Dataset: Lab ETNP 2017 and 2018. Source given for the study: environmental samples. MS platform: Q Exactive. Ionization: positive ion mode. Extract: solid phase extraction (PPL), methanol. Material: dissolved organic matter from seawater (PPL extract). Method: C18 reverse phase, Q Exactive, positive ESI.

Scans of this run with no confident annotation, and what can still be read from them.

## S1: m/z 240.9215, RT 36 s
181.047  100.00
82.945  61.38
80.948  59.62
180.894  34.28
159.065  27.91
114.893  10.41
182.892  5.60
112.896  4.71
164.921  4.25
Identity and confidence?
Reads as inorganic or metal-containing ion.

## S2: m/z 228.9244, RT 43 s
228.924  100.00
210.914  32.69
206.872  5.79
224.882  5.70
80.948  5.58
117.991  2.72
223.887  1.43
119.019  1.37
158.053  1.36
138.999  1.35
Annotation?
Reads as inorganic or metal-containing ion.

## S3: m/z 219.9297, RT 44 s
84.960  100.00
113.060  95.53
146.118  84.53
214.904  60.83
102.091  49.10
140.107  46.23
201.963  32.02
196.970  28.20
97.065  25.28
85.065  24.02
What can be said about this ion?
No annotation.

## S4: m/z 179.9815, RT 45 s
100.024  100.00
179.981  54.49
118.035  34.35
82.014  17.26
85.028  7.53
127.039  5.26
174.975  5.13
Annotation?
Neutral losses: SO3 to 100.024.

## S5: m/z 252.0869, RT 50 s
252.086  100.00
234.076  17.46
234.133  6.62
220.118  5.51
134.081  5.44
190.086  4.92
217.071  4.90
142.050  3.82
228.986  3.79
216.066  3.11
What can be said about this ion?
C12H14NO5+; most likely C12H13NO5 as [M+H]+. No structure assigned.
Peaks: 252.086: C12H14NO5+ (precursor); 234.076: C12H12NO4+; 216.066: C12H10NO3+; 190.086: C11H12NO2+; 142.050: C6H8NO3+

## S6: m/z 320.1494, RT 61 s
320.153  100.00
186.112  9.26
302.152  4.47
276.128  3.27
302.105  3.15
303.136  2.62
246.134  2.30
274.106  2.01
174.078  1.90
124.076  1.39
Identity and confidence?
Small ions: 174.078 C8H8N5+, 124.076 C7H10NO+.

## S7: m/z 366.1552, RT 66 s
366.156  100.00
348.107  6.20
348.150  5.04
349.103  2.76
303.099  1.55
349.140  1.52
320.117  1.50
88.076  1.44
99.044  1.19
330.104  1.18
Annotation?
Best ion formula, uncertain: C18H24NO7+. Another ion of the same compound would help confirm this.

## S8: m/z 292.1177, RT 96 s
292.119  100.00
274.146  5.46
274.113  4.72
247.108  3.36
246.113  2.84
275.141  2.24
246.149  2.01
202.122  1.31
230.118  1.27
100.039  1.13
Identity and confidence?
Neutral losses: CH2O2 to 246.113. Small ions: 100.039 C4H6NO2+.
